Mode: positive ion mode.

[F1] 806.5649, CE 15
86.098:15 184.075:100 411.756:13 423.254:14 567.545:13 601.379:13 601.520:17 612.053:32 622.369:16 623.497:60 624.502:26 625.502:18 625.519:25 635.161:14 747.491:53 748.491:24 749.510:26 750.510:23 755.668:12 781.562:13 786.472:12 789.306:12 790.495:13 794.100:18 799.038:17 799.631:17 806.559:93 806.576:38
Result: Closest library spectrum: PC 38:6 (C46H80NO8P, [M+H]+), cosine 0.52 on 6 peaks; too weak to name it. The spectrum may be mixed. RT 619 s.

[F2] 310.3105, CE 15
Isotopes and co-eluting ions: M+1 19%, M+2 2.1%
50.977:3 69.069:2[C5H9+] 72.044:13[C3H6NO+] 87.080:1[C5H11O+] 95.084:2 99.963:1 106.935:1 107.086:2[C8H11+] 111.081:1[C7H11O+] 114.092:11[C6H12NO+] 122.142:3 123.930:1 127.868:2 128.107:7[C7H14NO+] 142.123:10[C8H16NO+] 143.124:1 151.971:2 156.138:5[C9H18NO+] 170.155:3[C10H20NO+] 184.176:1 195.803:1 198.186:2[C12H24NO+] 212.202:1[C13H26NO+ (C7H14 lost)] 240.232:2[C15H30NO+ (C5H10 lost)] 247.968:2 268.299:2[C18H38N+ (C2H2O lost)] 308.804:1 310.310:100[C20H40NO+ precursor]
Result: Ion formula probably C20H40NO+. RT 632 s.
Candidates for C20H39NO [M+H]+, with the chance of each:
- N-pentylpentadec-9-enamide, CCCCCC=CCCCCCCCC(=O)NCCCCC 13%
- none of these 87%

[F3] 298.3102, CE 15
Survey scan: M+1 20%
102.090:1 116.108:2[C6H14NO+] 130.125:1 298.310:100[C19H40NO+ precursor]
Result: Likely Tridemorph, CCCCCCCCCCCCCN1CC(C)OC(C)C1 or a close isomer (C19H39NO, [M+H]+). This scan alone may not settle the call. RT 648 s.
Candidates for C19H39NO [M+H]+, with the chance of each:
- Tridemorph, CCCCCCCCCCCCCN1CC(C)OC(C)C1 80%
- none of these 20%

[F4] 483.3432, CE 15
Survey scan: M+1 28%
423.323:100[C27H44NaO2+ (C2H4O2 lost)] 424.327:35 425.329:4 483.344:33[C29H48NaO4+ precursor]
Result: Ion C29H48NaO4+, likely [M+Na]+ of C29H48O4; structure open. This scan alone may not settle the call. RT 653 s.
Candidates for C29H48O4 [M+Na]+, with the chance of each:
- CC(=O)OC1CCC2(C)C3CCC4(C)C(C(C)CCCC(C)C)CCC4C3CC(=O)C2(O)C1 15%
- none of these 85%

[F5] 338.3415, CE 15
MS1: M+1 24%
67.055:25[C5H7+] 69.070:29[C5H9+] 77.039:30[C6H5+] 81.069:19[C6H9+] 83.087:29[C6H11+] 91.054:35[C7H7+] 93.070:73[C7H9+] 95.086:43[C7H11+] 97.101:32[C7H13+] 100.076:25[C5H10NO+] 107.087:59 109.101:30[C8H13+] 111.081:20[C7H11O+] 111.115:19 114.093:31[C6H12NO+] 121.103:61 125.097:41[C8H13O+] 135.117:35[C10H15+] 149.132:50[C11H17+] 163.147:19 181.164:20 184.171:25[C11H22NO+] 296.332:28[C20H42N+ (C2H2O lost)] 303.305:59[C22H39+ (H2O + NH3 lost)] 304.309:29 321.313:37 322.321:33 338.341:100[C22H44NO+ precursor]
Result: Tentatively the lipid FA 22:1 amide (C22H43NO, [M+H]+). RT 661 s.

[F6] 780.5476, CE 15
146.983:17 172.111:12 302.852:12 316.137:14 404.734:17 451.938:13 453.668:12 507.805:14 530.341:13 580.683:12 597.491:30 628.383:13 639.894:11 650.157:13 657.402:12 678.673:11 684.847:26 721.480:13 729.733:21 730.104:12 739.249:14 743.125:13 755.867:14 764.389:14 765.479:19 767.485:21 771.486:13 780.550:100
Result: Tentatively the lipid PC O-34:3;O (C42H80NO8P, [M+Na]+). The spectrum may be mixed. RT 691 s.

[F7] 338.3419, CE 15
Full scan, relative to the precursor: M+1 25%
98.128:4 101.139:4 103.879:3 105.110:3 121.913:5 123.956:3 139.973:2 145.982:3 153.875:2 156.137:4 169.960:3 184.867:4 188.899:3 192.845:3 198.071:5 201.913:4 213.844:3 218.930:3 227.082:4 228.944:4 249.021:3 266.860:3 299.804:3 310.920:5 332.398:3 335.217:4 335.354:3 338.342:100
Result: Ion formula probably C22H44NO+. This scan alone may not settle the call. RT 694 s.

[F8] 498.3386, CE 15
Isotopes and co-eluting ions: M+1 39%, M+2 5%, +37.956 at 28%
72.045:22[C3H6NO+] 81.069:4[C6H9+] 88.021:7[C3H6NS+] 95.086:6[C7H11+] 109.102:5[C8H13+] 123.080:4 135.079:3 149.134:4 167.053:16[C9H11OS+] 173.097:5[C12H13O+] 187.111:3 191.177:10 193.032:13[C10H9O2S+] 193.068:3 201.129:4[C14H17O+] 205.068:6[C12H13OS+] 207.082:5[C15H11O+] 210.094:8[C11H16NOS+] 226.090:26[C11H16NO2S+] 227.093:5 238.090:100[C12H16NO2S+] 239.094:15 240.087:5[C15H14NS+] 278.121:24[C15H20NO2S+] 292.132:4 306.155:4 492.054:4 498.341:15[C31H48NO2S+ precursor]
Result: Ion formula probably C31H48NO2S+. RT 699 s.

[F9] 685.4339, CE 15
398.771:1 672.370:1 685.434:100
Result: Ion formula C42H63NaO4P+; adduct and structure open. This ion alone may not settle the call. The spectrum may be mixed. RT 700 s.

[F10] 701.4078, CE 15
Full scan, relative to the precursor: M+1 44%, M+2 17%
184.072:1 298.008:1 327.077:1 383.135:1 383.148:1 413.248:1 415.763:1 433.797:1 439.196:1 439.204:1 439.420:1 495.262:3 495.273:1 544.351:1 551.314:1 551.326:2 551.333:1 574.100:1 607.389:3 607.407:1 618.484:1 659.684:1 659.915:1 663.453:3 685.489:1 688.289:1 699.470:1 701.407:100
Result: Ion formula C42H63KO4P+; adduct and structure open. This ion alone may not settle the call. RT 703 s.

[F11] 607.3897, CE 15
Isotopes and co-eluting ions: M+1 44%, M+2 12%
251.047:5[C12H12O4P+] 327.078:62[C18H16O4P+] 328.080:19 329.084:2 383.139:49[C22H24O4P+] 384.146:13 439.202:75[C26H32O4P+] 440.205:20 495.265:100[C30H40O4P+] 496.269:40 497.271:8 551.327:46[C34H48O4P+ (C4H8 lost)] 552.333:17 607.390:22[C38H56O4P+ precursor]
Result: Ion C38H56O4P+, likely [M+H]+ of C38H55O4P; structure open. Likely class: Organic phosphoric acids and derivatives. RT 704 s.
Candidates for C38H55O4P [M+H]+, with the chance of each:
- CC(C)(C)c1ccc(OP(=O)(Oc2ccc(C(C)(C)C)cc2C(C)(C)C)Oc2ccc(C(C)(C)C)cc2C(C)(C)C)cc1 (in silico) 20%
- none of these 80%

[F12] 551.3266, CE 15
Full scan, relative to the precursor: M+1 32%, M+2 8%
251.047:6[C12H12O4P+] 327.079:100[C18H16O4P+] 328.080:14 383.140:48[C22H24O4P+] 384.139:5 384.146:10 439.202:74[C26H32O4P+] 440.204:21 441.208:3 495.264:79 496.238:3 496.267:22 497.268:5 551.320:8 551.331:14[C34H48O4P+ precursor]
Result: [M+H]+ of C34H47O4P; best candidate, uncertain: bis(2,4-ditert-butylphenyl) phenyl phosphate, CC(C)(C)c1ccc(OP(=O)(Oc2ccccc2)Oc2ccc(C(C)(C)C)cc2C(C)(C)C)c(C(C)(C)C)c1. Likely class: Organic phosphoric acids and derivatives. RT 707 s.
Candidates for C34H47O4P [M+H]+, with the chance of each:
- bis(2,4-ditert-butylphenyl) phenyl phosphate, CC(C)(C)c1ccc(OP(=O)(Oc2ccccc2)Oc2ccc(C(C)(C)C)cc2C(C)(C)C)c(C(C)(C)C)c1 67%
- none of these 33%

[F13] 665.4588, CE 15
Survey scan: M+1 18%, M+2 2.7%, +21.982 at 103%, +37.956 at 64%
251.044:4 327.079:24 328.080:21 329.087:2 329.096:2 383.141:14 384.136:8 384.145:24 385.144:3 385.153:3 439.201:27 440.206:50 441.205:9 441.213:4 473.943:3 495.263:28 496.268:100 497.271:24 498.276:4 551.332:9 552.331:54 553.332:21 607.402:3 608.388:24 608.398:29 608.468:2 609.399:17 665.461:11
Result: Ion formula probably C42H64O4P+. The selected precursor is its M+2 isotope peak. RT 709 s.

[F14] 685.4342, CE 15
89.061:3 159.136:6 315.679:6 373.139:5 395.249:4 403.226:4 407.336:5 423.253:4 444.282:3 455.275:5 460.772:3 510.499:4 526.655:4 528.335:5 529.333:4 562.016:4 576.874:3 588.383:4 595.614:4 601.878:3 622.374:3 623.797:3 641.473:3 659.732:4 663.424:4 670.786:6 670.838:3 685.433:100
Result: Ion formula C42H63NaO4P+; adduct and structure open. This ion alone may not settle the call. The spectrum may be mixed. RT 715 s.

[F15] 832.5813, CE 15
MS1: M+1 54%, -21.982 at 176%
86.096:3[C5H12N+] 125.002:4 146.982:6[C2H5NaO4P+] 184.073:15 203.227:3 341.300:9 470.271:3 596.199:3 636.385:3 649.515:73 650.504:12 650.517:30 651.518:4 697.758:3 728.266:3 740.941:3 770.459:3 773.505:43 773.518:13 774.502:8[C42H74NNaO8P+ (C4H10 lost)] 774.514:9[C43H76NaO8P+•] 774.531:4 775.525:3 806.237:5 817.339:4 819.097:5 823.092:4 832.581:100[C46H84NNaO8P+ precursor]
Result: Ion formula probably C46H84NNaO8P+. Likely class: Glycerophospholipids. RT 722 s.

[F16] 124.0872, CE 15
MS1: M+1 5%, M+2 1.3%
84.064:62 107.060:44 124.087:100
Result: Ion C6H10N3+, likely [M+H]+ of C6H9N3; structure open. RT 729 s.

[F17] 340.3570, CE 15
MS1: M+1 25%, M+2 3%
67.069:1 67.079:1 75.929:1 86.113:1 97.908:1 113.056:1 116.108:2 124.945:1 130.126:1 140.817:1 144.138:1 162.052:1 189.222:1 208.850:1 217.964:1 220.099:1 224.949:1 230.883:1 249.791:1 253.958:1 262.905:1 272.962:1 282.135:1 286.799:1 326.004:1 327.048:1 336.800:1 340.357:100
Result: Ion formula C22H46NO+; adduct and structure open. This scan alone may not settle the call. RT 731 s.

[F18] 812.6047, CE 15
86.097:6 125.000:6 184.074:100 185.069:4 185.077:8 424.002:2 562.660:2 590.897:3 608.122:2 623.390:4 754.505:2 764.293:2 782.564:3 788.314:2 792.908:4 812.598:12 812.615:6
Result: Likely the lipid PC 38:4 (C46H84NO8P, [M+H]+). The selected precursor is its M+2 isotope peak. The spectrum may be mixed. RT 732 s.

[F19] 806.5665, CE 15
86.097:20[C5H12N+] 124.999:5[C2H6O4P+] 146.982:9 184.073:100[C5H15NO4P+] 185.075:5 516.551:3 521.030:6 572.556:4 597.898:4 599.503:5[C39H67O4+] 625.514:11 626.523:4 632.648:3 645.479:3 649.525:5[C43H69O4+] 722.468:4 723.504:3 736.478:4 749.493:6 749.515:7[C43H74O8P+ (C3H7N lost)] 757.327:3 762.466:3 771.678:4 774.500:3 782.573:4 783.569:4 798.796:3 806.557:26
Result: Ion C46H81NO8P+, likely [M+H]+ of C46H80NO8P; structure open. Likely class: Glycerophospholipids. The spectrum may be mixed. RT 741 s.

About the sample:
Acquired on: Waters SYNAPT G2-S
